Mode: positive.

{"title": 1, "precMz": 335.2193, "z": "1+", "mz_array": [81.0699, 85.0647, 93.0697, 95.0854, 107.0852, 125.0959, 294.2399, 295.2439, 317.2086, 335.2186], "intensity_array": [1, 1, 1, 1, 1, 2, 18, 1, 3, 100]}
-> Tentative composition C18H32NaO4+. Another ion of the same compound would help confirm this. RT = 5.3 min

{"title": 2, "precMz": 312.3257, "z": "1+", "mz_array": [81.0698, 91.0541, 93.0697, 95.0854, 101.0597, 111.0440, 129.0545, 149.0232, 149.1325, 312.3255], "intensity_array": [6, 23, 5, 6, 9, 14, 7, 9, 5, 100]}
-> Tentative composition C20H42NO+. A better scan would help confirm this. RT = 5.4 min

{"title": 3, "precMz": 346.3099, "z": "1+", "mz_array": [58.0654, 81.0699, 91.0541, 92.0576, 95.0857, 119.0854, 254.2475, 255.2513, 346.3099], "intensity_array": [13, 1, 34, 1, 1, 3, 22, 2, 100], "annotation": ["C3H8N+", "", "C7H7+", "", "", "C9H11+", "C16H32NO+", "", "precursor"]}
-> [M]+ of C23H40NO; probably CC(=O)CCCCCCCCCCCC[N+](C)(C)Cc1ccccc1 or a near isomer. Class: Benzene and substituted derivatives. RT = 5.4 min.
Ranked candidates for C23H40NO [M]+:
CC(=O)CCCCCCCCCCCC[N+](C)(C)Cc1ccccc1 0.70
none of these 0.30

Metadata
Acquired on: Q Exactive
Preparation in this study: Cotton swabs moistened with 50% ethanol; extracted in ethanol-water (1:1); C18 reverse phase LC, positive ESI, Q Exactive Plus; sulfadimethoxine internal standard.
Method: C18 positive ESI Q Exactive Plus
Run type: pooled QC
Study: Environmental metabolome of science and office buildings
